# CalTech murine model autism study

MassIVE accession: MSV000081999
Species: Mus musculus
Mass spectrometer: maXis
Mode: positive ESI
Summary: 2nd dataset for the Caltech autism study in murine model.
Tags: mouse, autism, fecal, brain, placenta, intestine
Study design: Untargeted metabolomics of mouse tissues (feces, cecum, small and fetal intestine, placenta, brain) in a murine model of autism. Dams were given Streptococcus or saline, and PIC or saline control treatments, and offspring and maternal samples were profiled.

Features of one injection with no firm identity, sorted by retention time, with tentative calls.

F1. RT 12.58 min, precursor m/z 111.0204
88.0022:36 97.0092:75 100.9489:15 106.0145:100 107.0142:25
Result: C2H8O3P+; most likely C2H7O3P as [M+H]+. No structure assigned. Some main peaks are unassigned, so the spectrum may be mixed.

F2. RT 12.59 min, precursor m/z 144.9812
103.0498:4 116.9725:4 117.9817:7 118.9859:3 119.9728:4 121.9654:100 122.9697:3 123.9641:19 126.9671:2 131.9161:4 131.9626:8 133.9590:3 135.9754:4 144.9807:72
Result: Reads as inorganic or metal-containing ion.

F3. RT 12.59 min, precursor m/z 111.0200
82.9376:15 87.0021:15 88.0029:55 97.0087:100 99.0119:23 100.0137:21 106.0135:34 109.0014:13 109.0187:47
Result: Composition C2H8O3P+; not identified further. A better scan would help confirm this. Some main peaks are unassigned, so the spectrum may be mixed.

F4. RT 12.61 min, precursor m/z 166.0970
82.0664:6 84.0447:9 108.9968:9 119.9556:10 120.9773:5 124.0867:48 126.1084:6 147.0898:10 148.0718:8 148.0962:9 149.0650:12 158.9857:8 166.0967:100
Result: Composition C8H12N3O+; not identified further. A better scan would help confirm this.

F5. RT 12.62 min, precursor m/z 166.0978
80.9474:6 83.0642:9 97.0619:7 118.9657:5 124.0865:63[C6H10N3+ (C2H2O lost)] 125.0701:10[C6H9N2O+ (C2H3N lost)] 125.0900:7 148.0823:5 150.0712:7 150.1223:7 166.0985:100[precursor]
Result: C8H12N3O+; most likely C8H11N3O as [M+H]+. No structure assigned. A better scan would help confirm this.

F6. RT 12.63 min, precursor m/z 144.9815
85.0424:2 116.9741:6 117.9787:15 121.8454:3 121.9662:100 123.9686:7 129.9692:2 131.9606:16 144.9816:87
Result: Reads as inorganic or metal-containing ion.

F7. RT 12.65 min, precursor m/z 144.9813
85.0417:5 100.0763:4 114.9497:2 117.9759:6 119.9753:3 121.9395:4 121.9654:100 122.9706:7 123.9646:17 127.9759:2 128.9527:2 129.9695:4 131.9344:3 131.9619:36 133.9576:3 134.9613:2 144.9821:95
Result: Reads as inorganic or metal-containing ion.

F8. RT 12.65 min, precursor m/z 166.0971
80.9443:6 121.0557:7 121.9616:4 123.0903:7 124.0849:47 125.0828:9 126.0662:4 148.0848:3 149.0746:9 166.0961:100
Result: Tentative composition C8H12N3O+. A better scan would help confirm this.

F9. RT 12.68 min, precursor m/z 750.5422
81.0697:5[C6H9+] 109.0999:7[C8H13+] 119.0819:4 133.0975:5 184.0732:29[C5H15NO4P+] 203.1815:4 279.2670:5[C19H35O+] 339.2841:4 359.2654:5 361.2187:5 361.2713:57[C23H37O3+] 362.2801:10[C19H41NO3P+] 364.2604:18 385.2708:27 386.2741:12 387.2889:15[C25H39O3+] 388.2954:6[C21H43NO3P+] 390.2743:19[C20H41NO4P+] 391.2758:7 438.2913:4 484.2781:9[C25H43NO6P+] 577.5143:12[C37H69O4+] 605.5735:4 606.5555:10 607.5079:16 609.5244:30[C41H69O3+] 610.5283:12 704.4780:5 705.4957:5 746.5087:13 746.6245:4 747.5094:36 748.1702:5 748.5237:61 748.6044:7 750.5428:100[precursor]
Result: Composition C43H77NO7P+; not identified further.

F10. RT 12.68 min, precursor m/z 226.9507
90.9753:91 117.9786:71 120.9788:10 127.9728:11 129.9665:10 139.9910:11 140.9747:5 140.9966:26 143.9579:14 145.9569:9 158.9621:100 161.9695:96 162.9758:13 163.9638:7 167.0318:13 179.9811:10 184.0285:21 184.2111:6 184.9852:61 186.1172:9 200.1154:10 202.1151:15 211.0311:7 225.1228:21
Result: Reads as inorganic or metal-containing ion. A better scan would help confirm this.

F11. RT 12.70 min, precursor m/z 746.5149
79.0566:7 123.0891:7 131.0869:7 135.1164:13[C10H15+] 145.9973:13 164.0086:14 184.0721:100[C5H15NO4P+] 203.1794:7[C15H23+] 266.2814:14 279.2676:10[C19H35O+] 308.2979:9 361.2715:25[C23H37O3+] 364.2607:32 385.2709:51 387.2807:13 390.2763:12 484.2785:7[C25H43NO6P+] 577.5183:17[C37H69O4+] 601.5284:10 602.5057:9 602.5328:12 603.5385:9 605.4884:10 605.5530:43 606.4885:9 606.5542:8 607.4956:21 609.5227:18[C41H69O3+] 703.4094:8 703.4757:29 704.4727:12[C41H69O7P+•] 713.4100:8 743.5351:10 744.5142:10 744.5549:16 746.5128:77[precursor]
Result: Tentative composition C43H73NO7P+. A better scan would help confirm this.

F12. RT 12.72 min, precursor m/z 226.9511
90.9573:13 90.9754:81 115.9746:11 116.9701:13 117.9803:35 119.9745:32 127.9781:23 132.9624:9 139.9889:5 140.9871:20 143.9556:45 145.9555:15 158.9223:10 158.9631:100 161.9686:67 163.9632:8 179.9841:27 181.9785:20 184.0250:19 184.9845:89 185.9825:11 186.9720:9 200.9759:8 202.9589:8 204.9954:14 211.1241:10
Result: Reads as inorganic or metal-containing ion.

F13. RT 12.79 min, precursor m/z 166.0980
81.0412:5 107.0632:7 124.0854:71[C6H10N3+ (C2H2O lost)] 125.0587:9[C5H7N3O+•] 125.0893:19 126.0819:7 127.0760:7 148.0864:10[C8H10N3+ (H2O lost)] 166.0981:100[precursor]
Result: Tentative composition C8H12N3O+. A better scan would help confirm this.

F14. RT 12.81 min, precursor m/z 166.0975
80.9528:11 81.0410:9 124.0872:35[C6H10N3+ (C2H2O lost)] 125.0693:5 148.0811:5 166.0966:100[precursor]
Result: C8H12N3O+; most likely C8H11N3O as [M+H]+. No structure assigned.
Ranked candidates for C8H11N3O [M+H]+: CC(=O)Nc1cc(C)cc(N)n1 (in silico): 0.07; N-methyl-N-(pyrazin-2-ylmethyl)acetamide, CC(=O)N(C)Cc1cnccn1: 0.06; other: 0.87

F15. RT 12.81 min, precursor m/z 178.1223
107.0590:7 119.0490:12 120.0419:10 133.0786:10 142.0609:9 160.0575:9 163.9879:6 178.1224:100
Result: Tentative composition C11H16NO+.

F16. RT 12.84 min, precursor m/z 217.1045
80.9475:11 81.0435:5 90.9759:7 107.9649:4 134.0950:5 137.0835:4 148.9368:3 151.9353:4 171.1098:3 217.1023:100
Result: Reads as inorganic or metal-containing ion. A better scan would help confirm this.
